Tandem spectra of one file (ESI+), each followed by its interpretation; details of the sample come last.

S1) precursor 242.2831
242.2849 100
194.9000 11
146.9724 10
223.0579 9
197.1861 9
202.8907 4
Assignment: Tentative composition C16H36N+. A better scan would help confirm this. Elutes at 10.0 min.

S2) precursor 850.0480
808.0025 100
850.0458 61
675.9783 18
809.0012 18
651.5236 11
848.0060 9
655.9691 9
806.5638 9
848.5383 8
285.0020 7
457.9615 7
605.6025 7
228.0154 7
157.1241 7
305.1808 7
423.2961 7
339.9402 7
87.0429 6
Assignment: Precursor loses C3H6 to 808.0025. Elutes at 10.1 min.

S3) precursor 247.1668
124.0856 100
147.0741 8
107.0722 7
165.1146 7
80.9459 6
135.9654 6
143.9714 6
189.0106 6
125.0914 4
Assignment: The ion is C12H19N6+. A better scan would help confirm this. Elutes at 10.2 min.
Assigned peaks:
124.0856 = C6H10N3+

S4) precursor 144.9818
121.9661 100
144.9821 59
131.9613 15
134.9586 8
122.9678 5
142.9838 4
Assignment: Likely inorganic or metal-containing ion. Elutes at 10.2 min.

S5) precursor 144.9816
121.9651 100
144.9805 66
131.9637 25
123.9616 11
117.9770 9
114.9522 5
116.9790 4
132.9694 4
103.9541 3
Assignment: Likely inorganic or metal-containing ion. Elutes at 10.2 min.

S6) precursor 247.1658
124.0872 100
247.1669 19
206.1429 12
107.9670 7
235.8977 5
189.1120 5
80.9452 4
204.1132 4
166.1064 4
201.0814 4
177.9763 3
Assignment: The ion is C12H19N6+. A better scan would help confirm this. Elutes at 10.2 min.
Assigned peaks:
247.1669 = precursor
189.1120 = C10H13N4+
124.0872 = C6H10N3+

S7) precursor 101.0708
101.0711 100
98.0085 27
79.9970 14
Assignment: Tentative composition C4H9N2O+. A better scan would help confirm this. Elutes at 10.5 min.

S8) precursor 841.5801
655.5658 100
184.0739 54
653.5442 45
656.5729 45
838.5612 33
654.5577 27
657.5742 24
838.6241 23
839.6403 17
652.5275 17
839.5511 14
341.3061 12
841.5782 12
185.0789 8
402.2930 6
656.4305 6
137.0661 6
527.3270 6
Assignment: Likely the lipid PS 40:4 (C46H82NO10P, [M+H]+). The selected precursor is its M+1 isotope peak. Elutes at 10.5 min.

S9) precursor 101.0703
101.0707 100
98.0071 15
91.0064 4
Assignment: Tentative composition C4H9N2O+. A better scan would help confirm this. Elutes at 10.5 min.

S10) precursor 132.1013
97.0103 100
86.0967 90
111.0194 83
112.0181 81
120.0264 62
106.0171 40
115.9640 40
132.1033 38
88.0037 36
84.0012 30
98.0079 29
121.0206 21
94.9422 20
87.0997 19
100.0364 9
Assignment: The ion is C6H14NO2+. Some main peaks are unassigned, so the spectrum may be mixed. Elutes at 10.6 min.

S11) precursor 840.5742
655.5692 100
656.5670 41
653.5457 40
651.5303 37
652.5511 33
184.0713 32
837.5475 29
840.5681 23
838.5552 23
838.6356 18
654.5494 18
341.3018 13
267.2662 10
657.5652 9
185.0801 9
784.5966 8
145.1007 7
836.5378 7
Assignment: C46H83NO10P+; most likely C46H82NO10P as [M+H]+. No structure assigned. Likely class: Glycerophospholipids. Elutes at 10.6 min.
Assigned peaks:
840.5681 = precursor
657.5652 = C39H77O7+
655.5692 = C43H75O4+
652.5511 = C39H74NO6+
341.3018 = C21H41O3+
267.2662 = C18H35O+
185.0801 = C9H13O4+
145.1007 = C11H13+

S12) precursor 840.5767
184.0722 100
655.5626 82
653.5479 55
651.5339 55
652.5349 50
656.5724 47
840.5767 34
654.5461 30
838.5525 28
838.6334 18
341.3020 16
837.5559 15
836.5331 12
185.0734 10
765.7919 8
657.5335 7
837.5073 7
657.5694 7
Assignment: Likely the lipid PS 40:4 (C46H82NO10P, [M+H]+). Elutes at 10.6 min.
Assigned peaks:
840.5767 = precursor
656.5724 = C39H79NO4P+
655.5626 = C43H75O4+
341.3020 = C21H41O3+
184.0722 = C5H15NO4P+

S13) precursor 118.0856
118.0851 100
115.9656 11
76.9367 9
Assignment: The ion is C5H12NO2+. A better scan would help confirm this. Elutes at 10.6 min.

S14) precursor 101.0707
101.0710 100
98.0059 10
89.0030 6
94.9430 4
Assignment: C4H9N2O+; most likely C4H8N2O as [M+H]+. No structure assigned. Elutes at 10.7 min.

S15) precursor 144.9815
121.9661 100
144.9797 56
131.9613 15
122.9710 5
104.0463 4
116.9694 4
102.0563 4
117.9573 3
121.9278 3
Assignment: Likely inorganic or metal-containing ion. Elutes at 10.7 min.

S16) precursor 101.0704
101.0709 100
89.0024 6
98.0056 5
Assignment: Tentative composition C4H9N2O+. A better scan would help confirm this. Elutes at 10.8 min.

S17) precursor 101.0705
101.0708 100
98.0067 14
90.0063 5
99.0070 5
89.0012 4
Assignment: Tentative composition C4H9N2O+. Elutes at 10.8 min.

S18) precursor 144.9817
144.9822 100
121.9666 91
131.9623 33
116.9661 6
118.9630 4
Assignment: Likely inorganic or metal-containing ion. Elutes at 10.8 min.

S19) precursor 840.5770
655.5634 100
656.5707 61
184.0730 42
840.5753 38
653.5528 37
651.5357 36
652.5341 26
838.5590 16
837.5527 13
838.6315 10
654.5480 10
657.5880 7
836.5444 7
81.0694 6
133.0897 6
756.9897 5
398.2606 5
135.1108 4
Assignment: Likely the lipid PS 40:4 (C46H82NO10P, [M+H]+). Elutes at 10.8 min.
Assigned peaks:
840.5753 = precursor
656.5707 = C39H79NO4P+
655.5634 = C43H75O4+
653.5528 = C43H73O4+
184.0730 = C5H15NO4P+
81.0694 = C6H9+

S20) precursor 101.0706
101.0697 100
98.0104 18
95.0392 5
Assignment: Tentative composition C4H9N2O+. A better scan would help confirm this. Elutes at 10.8 min.

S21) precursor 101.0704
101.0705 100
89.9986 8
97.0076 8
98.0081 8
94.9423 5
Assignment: Tentative composition C4H9N2O+. A better scan would help confirm this. Elutes at 10.8 min.

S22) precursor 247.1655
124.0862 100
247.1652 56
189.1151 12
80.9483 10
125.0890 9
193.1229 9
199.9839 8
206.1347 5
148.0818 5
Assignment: Tentative composition C12H19N6+. A better scan would help confirm this. Elutes at 10.8 min.
Assigned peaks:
247.1652 = precursor
124.0862 = C6H10N3+

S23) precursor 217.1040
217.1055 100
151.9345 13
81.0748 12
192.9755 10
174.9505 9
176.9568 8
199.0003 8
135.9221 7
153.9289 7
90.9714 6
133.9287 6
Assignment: Likely inorganic or metal-containing ion. A better scan would help confirm this. Elutes at 10.8 min.

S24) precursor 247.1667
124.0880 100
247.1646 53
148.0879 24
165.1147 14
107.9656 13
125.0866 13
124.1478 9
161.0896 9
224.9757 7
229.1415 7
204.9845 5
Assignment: Tentative composition C12H19N6+. A better scan would help confirm this. Elutes at 10.8 min.
Assigned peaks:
247.1646 = precursor
148.0879 = C8H10N3+
124.0880 = C6H10N3+

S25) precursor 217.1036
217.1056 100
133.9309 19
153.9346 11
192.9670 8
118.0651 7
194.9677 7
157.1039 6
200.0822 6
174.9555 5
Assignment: Likely inorganic or metal-containing ion. A better scan would help confirm this. Elutes at 10.8 min.

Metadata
Mass spectrometer: maXis
Sample metadata: run type: blank
Project: CalTech murine model autism study
Accession: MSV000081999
